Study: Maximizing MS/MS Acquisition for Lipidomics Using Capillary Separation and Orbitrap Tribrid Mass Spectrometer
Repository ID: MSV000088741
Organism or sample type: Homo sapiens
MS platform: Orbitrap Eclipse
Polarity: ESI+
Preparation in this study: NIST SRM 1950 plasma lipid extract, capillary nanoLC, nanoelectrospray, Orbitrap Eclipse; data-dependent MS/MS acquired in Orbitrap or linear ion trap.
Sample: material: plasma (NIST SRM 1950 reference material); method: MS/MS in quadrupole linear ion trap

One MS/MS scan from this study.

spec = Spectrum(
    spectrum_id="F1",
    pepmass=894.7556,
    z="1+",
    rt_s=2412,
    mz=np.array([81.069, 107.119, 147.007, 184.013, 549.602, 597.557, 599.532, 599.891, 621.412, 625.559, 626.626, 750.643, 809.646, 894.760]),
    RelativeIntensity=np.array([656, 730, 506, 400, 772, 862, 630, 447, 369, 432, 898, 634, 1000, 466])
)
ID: Ion formula C57H100NO6+; adduct and structure open.
